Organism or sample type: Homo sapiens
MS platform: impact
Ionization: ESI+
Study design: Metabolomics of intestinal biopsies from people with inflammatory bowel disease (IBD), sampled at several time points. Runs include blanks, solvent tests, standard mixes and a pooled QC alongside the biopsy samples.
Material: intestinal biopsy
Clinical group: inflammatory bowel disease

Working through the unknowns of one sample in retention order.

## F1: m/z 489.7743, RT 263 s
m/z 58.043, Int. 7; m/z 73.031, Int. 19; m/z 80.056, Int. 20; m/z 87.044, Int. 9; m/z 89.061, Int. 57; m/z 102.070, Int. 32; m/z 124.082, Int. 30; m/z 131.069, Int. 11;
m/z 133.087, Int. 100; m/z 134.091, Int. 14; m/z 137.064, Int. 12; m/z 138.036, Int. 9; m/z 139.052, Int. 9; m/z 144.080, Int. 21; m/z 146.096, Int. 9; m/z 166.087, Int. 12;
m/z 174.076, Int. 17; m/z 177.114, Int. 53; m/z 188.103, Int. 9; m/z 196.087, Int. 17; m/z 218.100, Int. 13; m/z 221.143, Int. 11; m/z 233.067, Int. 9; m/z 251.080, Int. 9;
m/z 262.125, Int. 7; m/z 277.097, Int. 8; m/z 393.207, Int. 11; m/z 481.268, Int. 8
Low-mass fragments fit 89.061 C4H9O2+, 87.044 C4H7O2+. Often a marker: 89.061 (polyethylene glycol unit); isomers are possible.

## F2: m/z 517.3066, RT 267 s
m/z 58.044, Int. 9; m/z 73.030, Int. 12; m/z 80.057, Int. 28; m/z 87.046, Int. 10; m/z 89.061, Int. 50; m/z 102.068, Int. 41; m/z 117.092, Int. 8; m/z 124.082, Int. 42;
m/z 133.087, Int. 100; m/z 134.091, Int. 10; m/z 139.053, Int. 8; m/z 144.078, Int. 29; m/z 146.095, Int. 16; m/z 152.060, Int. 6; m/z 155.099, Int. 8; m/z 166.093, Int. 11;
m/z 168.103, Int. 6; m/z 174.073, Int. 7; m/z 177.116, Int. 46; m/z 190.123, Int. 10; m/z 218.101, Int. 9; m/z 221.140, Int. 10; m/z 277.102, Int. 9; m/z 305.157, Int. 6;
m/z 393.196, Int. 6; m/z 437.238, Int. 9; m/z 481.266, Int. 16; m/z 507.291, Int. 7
Low-mass fragments fit 117.092 C6H13O2+.

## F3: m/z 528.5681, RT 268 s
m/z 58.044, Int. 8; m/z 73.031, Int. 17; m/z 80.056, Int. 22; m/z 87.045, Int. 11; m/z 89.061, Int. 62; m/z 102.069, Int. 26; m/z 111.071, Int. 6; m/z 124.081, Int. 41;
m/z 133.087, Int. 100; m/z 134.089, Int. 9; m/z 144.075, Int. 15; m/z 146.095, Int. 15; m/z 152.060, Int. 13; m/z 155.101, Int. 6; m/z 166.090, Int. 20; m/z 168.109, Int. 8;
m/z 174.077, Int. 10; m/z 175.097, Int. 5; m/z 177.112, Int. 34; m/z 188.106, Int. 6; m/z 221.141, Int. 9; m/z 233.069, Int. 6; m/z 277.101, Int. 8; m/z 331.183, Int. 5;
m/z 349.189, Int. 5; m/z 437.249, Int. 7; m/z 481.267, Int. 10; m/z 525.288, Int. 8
Low-mass fragments fit 89.061 C4H9O2+, 87.045 C4H7O2+. Often a marker: 89.061 (polyethylene glycol unit); isomers are possible.

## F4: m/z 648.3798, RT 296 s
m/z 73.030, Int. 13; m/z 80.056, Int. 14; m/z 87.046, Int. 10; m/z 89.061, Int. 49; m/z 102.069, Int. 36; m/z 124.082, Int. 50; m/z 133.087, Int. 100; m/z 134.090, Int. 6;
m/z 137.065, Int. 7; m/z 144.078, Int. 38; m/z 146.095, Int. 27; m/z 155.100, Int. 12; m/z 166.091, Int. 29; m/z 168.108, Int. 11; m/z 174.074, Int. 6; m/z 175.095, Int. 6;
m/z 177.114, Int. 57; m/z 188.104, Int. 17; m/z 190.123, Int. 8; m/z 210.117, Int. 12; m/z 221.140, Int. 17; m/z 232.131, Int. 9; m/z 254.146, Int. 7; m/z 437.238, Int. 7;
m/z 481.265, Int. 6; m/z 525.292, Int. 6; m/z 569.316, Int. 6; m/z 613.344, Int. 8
Low-mass fragments fit 89.061 C4H9O2+. Often a marker: 89.061 (polyethylene glycol unit); isomers are possible.

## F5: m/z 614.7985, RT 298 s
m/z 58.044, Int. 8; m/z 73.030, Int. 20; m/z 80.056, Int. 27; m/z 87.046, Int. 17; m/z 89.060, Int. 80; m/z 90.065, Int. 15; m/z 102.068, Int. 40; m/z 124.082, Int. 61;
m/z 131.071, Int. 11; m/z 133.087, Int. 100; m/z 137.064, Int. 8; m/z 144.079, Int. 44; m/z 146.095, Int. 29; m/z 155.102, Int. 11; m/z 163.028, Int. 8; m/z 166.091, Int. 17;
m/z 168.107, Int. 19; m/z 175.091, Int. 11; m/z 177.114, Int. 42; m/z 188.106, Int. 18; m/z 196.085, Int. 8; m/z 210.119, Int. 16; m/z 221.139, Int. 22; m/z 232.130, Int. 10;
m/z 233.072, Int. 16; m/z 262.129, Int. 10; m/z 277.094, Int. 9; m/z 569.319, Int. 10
Low-mass fragments fit 89.060 C4H9O2+, 73.030 C3H5O2+. Often a marker: 89.060 (polyethylene glycol unit); isomers are possible.

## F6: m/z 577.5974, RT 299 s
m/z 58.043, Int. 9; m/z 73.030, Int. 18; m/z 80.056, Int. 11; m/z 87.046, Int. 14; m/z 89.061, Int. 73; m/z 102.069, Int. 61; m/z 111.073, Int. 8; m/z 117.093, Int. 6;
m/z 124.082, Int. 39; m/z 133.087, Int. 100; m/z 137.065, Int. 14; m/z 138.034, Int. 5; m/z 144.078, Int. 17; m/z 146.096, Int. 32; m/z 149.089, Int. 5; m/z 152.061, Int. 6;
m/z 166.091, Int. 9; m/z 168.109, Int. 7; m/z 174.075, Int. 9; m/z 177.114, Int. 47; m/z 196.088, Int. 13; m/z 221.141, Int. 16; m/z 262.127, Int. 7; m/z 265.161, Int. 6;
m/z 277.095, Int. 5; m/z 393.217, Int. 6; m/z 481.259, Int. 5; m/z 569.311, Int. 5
Low-mass fragments fit 117.093 C6H13O2+, 89.061 C4H9O2+. Often a marker: 89.061 (polyethylene glycol unit); isomers are possible.

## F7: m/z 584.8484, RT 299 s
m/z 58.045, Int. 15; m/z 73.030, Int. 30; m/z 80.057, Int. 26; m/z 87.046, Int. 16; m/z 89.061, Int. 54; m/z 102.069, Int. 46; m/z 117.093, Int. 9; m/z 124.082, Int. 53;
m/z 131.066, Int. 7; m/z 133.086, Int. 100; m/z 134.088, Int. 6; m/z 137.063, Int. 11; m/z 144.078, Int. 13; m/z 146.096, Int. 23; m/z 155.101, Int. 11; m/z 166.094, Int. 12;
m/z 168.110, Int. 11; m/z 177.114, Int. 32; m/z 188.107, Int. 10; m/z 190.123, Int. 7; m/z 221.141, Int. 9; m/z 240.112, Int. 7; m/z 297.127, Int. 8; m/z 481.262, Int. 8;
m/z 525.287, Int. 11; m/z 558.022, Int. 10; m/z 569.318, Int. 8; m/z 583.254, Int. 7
Low-mass fragments fit 89.061 C4H9O2+, 73.030 C3H5O2+. Often a marker: 89.061 (polyethylene glycol unit); isomers are possible.

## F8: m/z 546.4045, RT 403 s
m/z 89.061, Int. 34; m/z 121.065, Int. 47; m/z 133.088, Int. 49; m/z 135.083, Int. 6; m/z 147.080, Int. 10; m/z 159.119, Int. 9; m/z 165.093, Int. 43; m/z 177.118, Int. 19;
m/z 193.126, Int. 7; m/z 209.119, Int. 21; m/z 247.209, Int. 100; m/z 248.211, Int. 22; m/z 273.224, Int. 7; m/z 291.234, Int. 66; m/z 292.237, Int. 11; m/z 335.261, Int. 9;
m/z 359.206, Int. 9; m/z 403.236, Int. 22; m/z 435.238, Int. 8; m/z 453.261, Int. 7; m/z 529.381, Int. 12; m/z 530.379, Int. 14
Tentatively CCCCCCCCCc1ccc(OCCOCCOCCOCCOCCOCCOCCO)cc1 or a related isomer (C29H52O8, [M+NH4]+). Class: Benzene and substituted derivatives. (p = 0.52).
Peak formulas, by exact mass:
  403.236 C20H35O8+ loss of C9H21N
  291.234 C19H31O2+
  273.224 C19H29O+
  247.209 C17H27O+
  209.119 C12H17O3+
  165.093 C10H13O2+
  159.119 C12H15+
  121.065 C8H9O+
Possible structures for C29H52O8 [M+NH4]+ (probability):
  0.21 CCCCCCCCCc1ccc(OCCOCCOCCOCCOCCOCCOCCO)cc1
  0.18 CCCCCCC(C)(C)c1ccc(OCCOCCOCCOCCOCCOCCOCCO)cc1
  0.61 none of these

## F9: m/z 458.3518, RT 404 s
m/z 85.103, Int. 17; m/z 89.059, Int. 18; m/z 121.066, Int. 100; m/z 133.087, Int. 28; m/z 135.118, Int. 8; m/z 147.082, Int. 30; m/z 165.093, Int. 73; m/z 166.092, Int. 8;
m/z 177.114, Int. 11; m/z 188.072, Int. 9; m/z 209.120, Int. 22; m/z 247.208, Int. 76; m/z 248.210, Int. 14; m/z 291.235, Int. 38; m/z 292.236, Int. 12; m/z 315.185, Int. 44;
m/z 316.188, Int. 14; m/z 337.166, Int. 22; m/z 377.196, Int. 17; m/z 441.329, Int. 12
Tentatively CCCCCCC(C)(C)c1ccc(OCCOCCOCCOCCOCCO)cc1 or a related isomer (C25H44O6, [M+NH4]+). Class: Benzene and substituted derivatives. (p = 0.52).
Peak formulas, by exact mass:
  247.208 C17H27O+
  209.120 C12H17O3+
  188.072 C11H10NO2+
  165.093 C10H13O2+
  147.082 C10H11O+
  135.118 C10H15+
  121.066 C8H9O+
Possible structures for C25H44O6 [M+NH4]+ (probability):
  0.43 CCCCCCC(C)(C)c1ccc(OCCOCCOCCOCCOCCO)cc1
  0.11 CCCCCCCCCc1ccc(OCCOCCOCCOCCOCCO)cc1
  0.04 CCCCCC(C)(CC)c1ccc(OCCOCCOCCOCCOCCO)cc1
  0.04 CCC(C)CCC(CC)c1ccc(OCCOCCOCCOCCOCCO)cc1
  0.38 none of these
